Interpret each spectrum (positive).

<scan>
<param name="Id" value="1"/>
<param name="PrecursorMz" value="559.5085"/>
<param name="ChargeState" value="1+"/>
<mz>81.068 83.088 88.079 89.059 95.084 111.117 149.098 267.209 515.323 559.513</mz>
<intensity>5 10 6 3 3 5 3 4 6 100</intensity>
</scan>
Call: By mass alone: 111.117 C8H15+, 89.059 C4H9O2+. Retention 235 s.

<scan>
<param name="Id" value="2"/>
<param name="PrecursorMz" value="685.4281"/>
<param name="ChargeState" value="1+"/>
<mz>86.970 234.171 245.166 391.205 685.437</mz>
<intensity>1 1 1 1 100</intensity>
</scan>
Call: Likely Tris(2,4-di-tert-butylphenyl)phosphate, CC(C)(C)c1ccc(OP(=O)(Oc2ccc(C(C)(C)C)cc2C(C)(C)C)Oc2ccc(C(C)(C)C)cc2C(C)(C)C)c(C(C)(C)C)c1 (C42H63O4P, [M+Na]+). Class: Organic phosphoric acids and derivatives. Another ion of the same compound would help confirm this. Retention 233 s.

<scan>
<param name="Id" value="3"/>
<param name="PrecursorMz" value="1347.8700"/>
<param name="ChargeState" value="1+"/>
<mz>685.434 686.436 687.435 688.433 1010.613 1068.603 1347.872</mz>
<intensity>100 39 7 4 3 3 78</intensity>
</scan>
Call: Ion formula C84H126NaO8P2+; adduct and structure open. Another ion of the same compound would help confirm this. Some main peaks are unassigned, so the spectrum may be mixed. Retention 231 s.

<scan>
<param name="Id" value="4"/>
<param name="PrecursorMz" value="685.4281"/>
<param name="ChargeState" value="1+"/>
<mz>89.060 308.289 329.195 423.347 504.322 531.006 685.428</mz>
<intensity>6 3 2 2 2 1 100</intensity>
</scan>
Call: Ion formula probably C42H63NaO4P+. Another ion of the same compound would help confirm this. Retention 239 s.

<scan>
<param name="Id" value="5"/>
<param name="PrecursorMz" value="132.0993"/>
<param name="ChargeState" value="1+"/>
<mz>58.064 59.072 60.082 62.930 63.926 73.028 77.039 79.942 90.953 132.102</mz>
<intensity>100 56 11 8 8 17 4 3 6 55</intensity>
<label>"C3H8N+ (loss of C3H6O2)" "" "C3H10N+ (loss of C3H4O2)" "" "" "C3H5O2+ (loss of C3H9N)" "" "" "" "C6H14NO2+ precursor"</label>
</scan>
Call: Likely formula C6H13NO2 ([M+H]+, ion C6H14NO2+). Retention 243 s.
Chance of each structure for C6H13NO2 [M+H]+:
- Alanine betaine, CC(C(=O)[O-])[N+](C)(C)C: 0.11
- other: 0.89

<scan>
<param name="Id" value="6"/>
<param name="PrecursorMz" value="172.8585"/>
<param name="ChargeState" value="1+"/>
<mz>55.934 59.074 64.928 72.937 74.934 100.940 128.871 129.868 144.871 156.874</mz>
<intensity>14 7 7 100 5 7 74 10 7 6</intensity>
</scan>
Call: Likely inorganic or metal-containing ion. Retention 249 s.

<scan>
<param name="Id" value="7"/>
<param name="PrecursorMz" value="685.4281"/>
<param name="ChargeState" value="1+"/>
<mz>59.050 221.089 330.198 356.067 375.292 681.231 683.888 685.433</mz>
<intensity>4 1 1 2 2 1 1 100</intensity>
<label>"C3H7O+" "C7H19NaO4P+" "" "" "" "" "" "C42H63NaO4P+ precursor"</label>
</scan>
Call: Likely formula C42H63O4P ([M+Na]+, ion C42H63NaO4P+). Another ion of the same compound would help confirm this. Retention 239 s.

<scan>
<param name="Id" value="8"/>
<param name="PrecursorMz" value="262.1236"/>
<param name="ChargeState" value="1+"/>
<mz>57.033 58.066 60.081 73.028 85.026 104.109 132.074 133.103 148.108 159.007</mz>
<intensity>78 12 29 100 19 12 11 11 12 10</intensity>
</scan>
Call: By mass alone: 73.028 C3H5O2+, 60.081 C3H10N+, 58.066 C3H8N+, 57.033 C3H5O+. Retention 242 s.

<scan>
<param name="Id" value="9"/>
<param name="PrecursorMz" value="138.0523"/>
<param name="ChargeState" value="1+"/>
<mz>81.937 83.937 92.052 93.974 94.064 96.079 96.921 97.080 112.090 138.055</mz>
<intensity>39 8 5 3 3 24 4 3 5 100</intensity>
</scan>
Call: Ion formula probably C7H8NO2+. Retention 243 s.

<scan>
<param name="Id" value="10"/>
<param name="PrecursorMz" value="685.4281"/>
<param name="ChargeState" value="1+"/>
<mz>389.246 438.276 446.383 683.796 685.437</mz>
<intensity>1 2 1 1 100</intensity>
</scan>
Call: Ion formula probably C42H63NaO4P+. Another ion of the same compound would help confirm this. Retention 234 s.

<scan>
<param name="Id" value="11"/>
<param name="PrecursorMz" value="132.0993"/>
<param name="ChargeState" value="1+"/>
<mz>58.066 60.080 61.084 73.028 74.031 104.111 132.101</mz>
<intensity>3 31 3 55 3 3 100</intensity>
<label>"C3H8N+ (loss of C3H6O2)" "C3H10N+ (loss of C3H4O2)" "" "C3H5O2+ (loss of C3H9N)" "" "" "C6H14NO2+ precursor"</label>
</scan>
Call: Likely formula C6H13NO2 ([M+H]+, ion C6H14NO2+). Retention 239 s.

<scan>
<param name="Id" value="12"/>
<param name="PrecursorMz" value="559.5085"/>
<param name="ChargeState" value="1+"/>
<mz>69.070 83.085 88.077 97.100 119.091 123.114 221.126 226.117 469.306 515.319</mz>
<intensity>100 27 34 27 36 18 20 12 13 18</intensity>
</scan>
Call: By mass alone: 97.100 C7H13+, 88.077 C4H10NO+, 83.085 C6H11+, 69.070 C5H9+. Retention 237 s.

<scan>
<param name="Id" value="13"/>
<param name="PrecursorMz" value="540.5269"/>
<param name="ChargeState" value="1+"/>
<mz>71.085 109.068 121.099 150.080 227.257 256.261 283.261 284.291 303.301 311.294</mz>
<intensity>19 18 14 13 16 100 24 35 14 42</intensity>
<label>"C5H11+" "" "C9H13+" "" "" "C16H34NO+" "C18H35O2+" "" "" "C20H39O2+"</label>
</scan>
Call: Ion formula C34H70NO3+; adduct and structure open. This scan alone may not settle the call. Retention 233 s.

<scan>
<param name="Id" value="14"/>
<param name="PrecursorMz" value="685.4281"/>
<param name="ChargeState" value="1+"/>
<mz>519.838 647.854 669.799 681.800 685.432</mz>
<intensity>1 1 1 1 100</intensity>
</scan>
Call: Ion formula probably C42H63NaO4P+. Another ion of the same compound would help confirm this. Retention 239 s.

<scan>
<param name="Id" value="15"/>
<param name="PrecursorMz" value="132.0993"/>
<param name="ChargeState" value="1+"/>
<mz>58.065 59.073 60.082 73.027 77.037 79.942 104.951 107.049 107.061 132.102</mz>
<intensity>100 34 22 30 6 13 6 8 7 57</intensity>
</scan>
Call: By mass alone: 73.027 C3H5O2+, 58.065 C3H8N+. Retention 257 s.

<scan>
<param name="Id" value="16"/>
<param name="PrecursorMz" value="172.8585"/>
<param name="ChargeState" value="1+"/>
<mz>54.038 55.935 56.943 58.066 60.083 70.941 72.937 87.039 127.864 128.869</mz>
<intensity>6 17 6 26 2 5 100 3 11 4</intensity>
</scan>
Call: Likely inorganic or metal-containing ion. Retention 251 s.

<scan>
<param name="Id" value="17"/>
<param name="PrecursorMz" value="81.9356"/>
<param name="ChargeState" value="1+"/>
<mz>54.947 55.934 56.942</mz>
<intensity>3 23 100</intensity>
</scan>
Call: Likely inorganic or metal-containing ion. Retention 256 s.

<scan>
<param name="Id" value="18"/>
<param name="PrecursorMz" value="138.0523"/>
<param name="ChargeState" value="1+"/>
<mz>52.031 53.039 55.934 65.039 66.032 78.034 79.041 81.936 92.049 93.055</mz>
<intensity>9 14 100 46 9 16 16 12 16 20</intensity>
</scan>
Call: By mass alone: 65.039 C5H5+, 53.039 C4H5+. Retention 244 s.

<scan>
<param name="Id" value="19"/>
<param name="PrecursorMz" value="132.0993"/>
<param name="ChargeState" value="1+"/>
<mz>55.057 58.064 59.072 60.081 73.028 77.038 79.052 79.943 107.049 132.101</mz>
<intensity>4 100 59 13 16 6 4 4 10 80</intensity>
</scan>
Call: By mass alone: 60.081 C3H10N+, 58.064 C3H8N+. Retention 260 s.

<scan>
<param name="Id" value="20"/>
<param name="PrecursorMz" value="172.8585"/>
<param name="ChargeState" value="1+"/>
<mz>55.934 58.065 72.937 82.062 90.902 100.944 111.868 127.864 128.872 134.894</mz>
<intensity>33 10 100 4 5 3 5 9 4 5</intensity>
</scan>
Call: Likely inorganic or metal-containing ion. Retention 249 s.

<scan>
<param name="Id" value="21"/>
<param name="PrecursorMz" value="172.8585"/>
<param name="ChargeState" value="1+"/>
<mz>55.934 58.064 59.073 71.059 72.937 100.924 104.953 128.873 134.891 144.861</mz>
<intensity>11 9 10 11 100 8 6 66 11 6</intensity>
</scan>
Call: Likely inorganic or metal-containing ion. Retention 251 s.

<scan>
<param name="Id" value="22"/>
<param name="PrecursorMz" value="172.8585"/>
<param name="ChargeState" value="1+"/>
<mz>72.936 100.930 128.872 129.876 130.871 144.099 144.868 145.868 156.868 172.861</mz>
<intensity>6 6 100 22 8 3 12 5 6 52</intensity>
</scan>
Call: Likely inorganic or metal-containing ion. Retention 249 s.

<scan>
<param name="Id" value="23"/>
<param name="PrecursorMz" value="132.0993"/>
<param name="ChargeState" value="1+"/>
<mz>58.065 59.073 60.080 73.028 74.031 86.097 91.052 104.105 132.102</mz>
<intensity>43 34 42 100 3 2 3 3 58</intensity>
<label>"C3H8N+ (loss of C3H6O2)" "" "C3H10N+ (loss of C3H4O2)" "C3H5O2+ (loss of C3H9N)" "" "" "" "" "C6H14NO2+ precursor"</label>
</scan>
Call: Likely formula C6H13NO2 ([M+H]+, ion C6H14NO2+). Retention 241 s.

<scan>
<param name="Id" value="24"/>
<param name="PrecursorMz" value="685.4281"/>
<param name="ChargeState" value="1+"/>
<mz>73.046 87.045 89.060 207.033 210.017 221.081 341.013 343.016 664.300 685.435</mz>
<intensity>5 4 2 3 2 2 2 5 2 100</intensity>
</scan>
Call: Ion formula probably C42H63NaO4P+. Another ion of the same compound would help confirm this. Retention 237 s.

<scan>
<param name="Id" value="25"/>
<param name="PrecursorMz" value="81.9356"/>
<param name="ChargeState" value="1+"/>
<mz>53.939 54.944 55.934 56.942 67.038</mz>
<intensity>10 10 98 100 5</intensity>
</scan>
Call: Likely inorganic or metal-containing ion. Retention 249 s.

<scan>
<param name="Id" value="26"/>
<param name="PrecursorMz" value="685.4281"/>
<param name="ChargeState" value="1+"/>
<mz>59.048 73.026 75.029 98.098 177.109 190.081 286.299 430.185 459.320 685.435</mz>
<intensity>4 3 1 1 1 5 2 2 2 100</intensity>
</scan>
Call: Ion formula C42H63NaO4P+; adduct and structure open. Another ion of the same compound would help confirm this. Retention 233 s.

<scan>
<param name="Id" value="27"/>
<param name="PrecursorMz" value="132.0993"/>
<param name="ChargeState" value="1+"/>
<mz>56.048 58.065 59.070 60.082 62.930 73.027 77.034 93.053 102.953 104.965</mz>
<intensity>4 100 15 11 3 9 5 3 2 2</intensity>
<label>"" "C3H8N+ (loss of C3H6O2)" "" "" "" "C3H5O2+ (loss of C3H9N)" "" "" "" ""</label>
</scan>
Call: Likely formula C6H13NO2 ([M+H]+, ion C6H14NO2+). Retention 241 s.
Chance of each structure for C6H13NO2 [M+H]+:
- Alanine betaine, CC(C(=O)[O-])[N+](C)(C)C: 0.11
- other: 0.89

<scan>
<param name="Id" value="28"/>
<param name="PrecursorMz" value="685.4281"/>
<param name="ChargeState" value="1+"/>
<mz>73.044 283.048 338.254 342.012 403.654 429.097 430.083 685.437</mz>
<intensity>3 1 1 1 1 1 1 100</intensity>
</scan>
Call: Ion formula probably C42H63NaO4P+. Another ion of the same compound would help confirm this. Retention 237 s.

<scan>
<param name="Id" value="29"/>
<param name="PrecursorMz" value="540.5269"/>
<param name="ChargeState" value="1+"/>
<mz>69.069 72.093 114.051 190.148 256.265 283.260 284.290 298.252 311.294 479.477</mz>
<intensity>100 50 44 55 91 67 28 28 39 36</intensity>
<label>"C5H9+" "" "" "" "C16H34NO+" "C18H35O2+" "" "" "C20H39O2+" "C32H63O2+ (loss of C2H7NO)"</label>
</scan>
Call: Ion formula probably C34H70NO3+. This scan alone may not settle the call. Retention 235 s.

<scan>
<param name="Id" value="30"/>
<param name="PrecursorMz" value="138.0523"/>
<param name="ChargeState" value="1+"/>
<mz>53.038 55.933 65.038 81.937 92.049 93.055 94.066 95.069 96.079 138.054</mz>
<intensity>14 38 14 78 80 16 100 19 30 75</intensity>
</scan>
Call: Unknown. Retention 243 s.

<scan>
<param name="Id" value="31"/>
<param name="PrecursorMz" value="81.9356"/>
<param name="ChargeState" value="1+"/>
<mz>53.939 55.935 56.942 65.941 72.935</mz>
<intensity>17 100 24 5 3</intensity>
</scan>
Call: Likely inorganic or metal-containing ion. Retention 258 s.

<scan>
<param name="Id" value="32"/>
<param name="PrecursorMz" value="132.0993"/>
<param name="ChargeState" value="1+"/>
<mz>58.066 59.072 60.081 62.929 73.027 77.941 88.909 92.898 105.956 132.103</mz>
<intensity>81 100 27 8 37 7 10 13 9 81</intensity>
<label>"C3H8N+ (loss of C3H6O2)" "" "C3H10N+ (loss of C3H4O2)" "" "C3H5O2+ (loss of C3H9N)" "" "" "" "" "C6H14NO2+ precursor"</label>
</scan>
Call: Likely formula C6H13NO2 ([M+H]+, ion C6H14NO2+). Retention 245 s.
Chance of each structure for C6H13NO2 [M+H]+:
- Alanine betaine, CC(C(=O)[O-])[N+](C)(C)C: 0.11
- other: 0.89

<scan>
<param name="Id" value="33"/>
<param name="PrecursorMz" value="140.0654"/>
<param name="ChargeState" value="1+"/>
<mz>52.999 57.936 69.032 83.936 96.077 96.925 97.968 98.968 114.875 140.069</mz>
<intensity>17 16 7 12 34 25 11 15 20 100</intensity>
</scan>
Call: Likely inorganic or metal-containing ion. This scan alone may not settle the call. Retention 244 s.

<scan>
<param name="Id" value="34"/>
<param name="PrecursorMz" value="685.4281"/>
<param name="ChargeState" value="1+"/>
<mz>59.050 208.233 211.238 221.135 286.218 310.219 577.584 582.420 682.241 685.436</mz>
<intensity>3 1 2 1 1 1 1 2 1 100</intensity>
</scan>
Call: Ion formula probably C42H63NaO4P+. Another ion of the same compound would help confirm this. Retention 234 s.

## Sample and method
Source: Antarctic bacteria
Mass spectrometer: Agilent QTOF
Treatment: sodium nitroprusside (SNP)
Study: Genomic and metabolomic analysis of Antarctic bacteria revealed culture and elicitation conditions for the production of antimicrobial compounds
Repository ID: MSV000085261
